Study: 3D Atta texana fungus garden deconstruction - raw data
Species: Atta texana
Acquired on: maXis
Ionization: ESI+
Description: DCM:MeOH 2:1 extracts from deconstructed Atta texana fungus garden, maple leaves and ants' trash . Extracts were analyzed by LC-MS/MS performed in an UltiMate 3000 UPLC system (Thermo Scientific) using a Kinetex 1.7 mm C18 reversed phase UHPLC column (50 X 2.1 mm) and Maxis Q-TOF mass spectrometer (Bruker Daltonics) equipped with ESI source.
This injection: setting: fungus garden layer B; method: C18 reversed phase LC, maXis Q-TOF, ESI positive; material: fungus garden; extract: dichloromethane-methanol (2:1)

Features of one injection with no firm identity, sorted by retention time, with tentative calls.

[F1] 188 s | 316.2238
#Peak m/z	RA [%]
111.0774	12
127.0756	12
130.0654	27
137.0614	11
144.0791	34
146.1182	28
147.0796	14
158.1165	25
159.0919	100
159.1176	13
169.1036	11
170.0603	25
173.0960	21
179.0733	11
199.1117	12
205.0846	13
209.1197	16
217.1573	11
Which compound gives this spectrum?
Fragments with one fitting formula: 146.1182 C7H16NO2+, 127.0756 C7H11O2+.

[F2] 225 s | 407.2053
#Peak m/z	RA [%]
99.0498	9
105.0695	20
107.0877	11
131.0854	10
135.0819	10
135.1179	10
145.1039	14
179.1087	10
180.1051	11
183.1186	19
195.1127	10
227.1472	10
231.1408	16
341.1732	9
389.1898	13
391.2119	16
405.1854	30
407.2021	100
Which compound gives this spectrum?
Fragments with one fitting formula: 131.0854 C10H11+, 105.0695 C8H9+.

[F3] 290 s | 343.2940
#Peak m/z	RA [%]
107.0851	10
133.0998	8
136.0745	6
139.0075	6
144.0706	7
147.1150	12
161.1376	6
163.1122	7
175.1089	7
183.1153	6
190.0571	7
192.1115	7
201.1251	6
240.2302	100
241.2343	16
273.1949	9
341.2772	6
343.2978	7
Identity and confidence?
Best ion formula, uncertain: C19H39N2O3+.

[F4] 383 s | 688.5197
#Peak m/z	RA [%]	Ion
131.0705	14	C6H11O3+
133.0860	92	C6H13O3+
134.0887	24
175.0934	9
177.1118	100	C8H17O4+
178.1160	11
221.1399	23	C13H19NO2+•
231.1445	7
265.1647	7	C12H25O6+
283.1749	10	C12H27O7+
344.1053	6
353.2117	6	C23H29O3+
459.2824	12
460.2958	8
503.3051	43	C22H47O12+
504.3150	8
630.4433	7	C30H64NO12+ (C4H10 lost)
688.5154	17	C34H74NO12+ precursor
Best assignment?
Best ion formula, uncertain: C34H74NO12+. Likely class: Organooxygen compounds.

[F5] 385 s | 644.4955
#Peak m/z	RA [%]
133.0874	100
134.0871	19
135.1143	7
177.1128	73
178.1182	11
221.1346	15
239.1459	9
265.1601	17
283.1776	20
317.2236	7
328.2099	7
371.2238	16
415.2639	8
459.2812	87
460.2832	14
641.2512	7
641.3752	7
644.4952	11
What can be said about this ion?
C32H70NO11+; most likely C32H66O11 as [M+NH4]+. No structure assigned.

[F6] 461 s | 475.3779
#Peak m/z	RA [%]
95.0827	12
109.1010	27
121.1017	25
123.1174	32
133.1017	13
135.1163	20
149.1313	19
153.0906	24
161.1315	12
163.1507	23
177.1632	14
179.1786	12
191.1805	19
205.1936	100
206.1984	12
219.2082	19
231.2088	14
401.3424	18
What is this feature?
The ion is C30H51O4+.

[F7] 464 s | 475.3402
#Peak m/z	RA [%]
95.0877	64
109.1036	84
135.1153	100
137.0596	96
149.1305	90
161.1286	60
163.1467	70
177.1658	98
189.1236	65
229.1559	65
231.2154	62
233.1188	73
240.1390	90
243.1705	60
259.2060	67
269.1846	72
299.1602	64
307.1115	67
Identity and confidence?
Best ion formula, uncertain: C29H47O5+. Some main peaks are unassigned, so the spectrum may be mixed.

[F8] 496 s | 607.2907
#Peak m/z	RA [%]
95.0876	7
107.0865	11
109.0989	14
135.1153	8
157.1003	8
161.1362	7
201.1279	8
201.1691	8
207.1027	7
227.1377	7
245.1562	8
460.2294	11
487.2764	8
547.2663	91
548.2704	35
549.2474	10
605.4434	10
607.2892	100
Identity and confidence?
Best ion formula, uncertain: C36H39N4O5+. A better scan would help confirm this.
